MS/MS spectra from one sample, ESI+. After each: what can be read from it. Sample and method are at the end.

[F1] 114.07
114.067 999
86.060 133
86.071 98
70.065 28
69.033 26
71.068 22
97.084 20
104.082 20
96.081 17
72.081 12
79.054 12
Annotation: Formula: undetermined. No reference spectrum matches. Eluted at 78 s.

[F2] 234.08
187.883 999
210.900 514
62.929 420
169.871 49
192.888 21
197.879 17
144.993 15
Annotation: Likely inorganic or metal-containing ion. Eluted at 69 s.

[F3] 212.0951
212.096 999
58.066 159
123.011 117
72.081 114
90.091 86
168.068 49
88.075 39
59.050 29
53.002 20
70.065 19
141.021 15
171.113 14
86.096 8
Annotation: Fragments with one fitting formula: 90.091 C4H12NO+, 88.075 C4H10NO+, 72.081 C4H10N+, 59.050 C3H7O+, 58.066 C3H8N+. Formula: undetermined. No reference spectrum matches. Eluted at 79 s.

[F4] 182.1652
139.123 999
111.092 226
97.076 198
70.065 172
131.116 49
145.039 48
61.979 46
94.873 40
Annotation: Fragments with one fitting formula: 139.123 C8H15N2+, 111.092 C6H11N2+, 97.076 C5H9N2+, 70.065 C4H8N+. Formula: undetermined. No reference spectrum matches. Eluted at 73 s.

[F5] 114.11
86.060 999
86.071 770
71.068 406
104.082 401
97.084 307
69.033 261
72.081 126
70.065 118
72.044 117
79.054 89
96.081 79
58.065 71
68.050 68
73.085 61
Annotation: Formula: undetermined. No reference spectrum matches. Eluted at 70 s.

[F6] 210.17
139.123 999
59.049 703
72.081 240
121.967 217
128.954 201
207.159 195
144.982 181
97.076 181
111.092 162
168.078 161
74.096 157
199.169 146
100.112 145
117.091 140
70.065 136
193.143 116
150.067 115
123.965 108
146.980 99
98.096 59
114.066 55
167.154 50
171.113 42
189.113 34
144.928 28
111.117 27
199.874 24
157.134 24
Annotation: Fragments with one fitting formula: 167.154 C10H19N2+, 139.123 C8H15N2+, 111.092 C6H11N2+, 97.076 C5H9N2+, 74.096 C4H12N+. Formula: undetermined. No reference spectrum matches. Eluted at 71 s.

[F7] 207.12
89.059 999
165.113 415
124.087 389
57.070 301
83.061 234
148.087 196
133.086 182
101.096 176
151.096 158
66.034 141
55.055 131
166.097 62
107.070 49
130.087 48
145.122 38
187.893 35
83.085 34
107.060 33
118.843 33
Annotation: Fragments with one fitting formula: 165.113 C7H17O4+, 133.086 C6H13O3+, 124.087 C6H10N3+, 83.061 C4H7N2+, 57.070 C4H9+. Formula: undetermined. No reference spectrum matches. Eluted at 76 s.

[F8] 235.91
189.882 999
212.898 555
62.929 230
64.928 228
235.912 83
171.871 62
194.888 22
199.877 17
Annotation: Likely inorganic or metal-containing ion. Eluted at 78 s.

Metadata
Species: Homo sapiens
Acquired on: Q Exactive
Run details: method: pHILIC, Q Exactive, positive mode MS/MS; material: urine; smoking: ExSmoker; clinical group: resistant hypertension patients; extract: chloroform/methanol/water (1:3:1)
Data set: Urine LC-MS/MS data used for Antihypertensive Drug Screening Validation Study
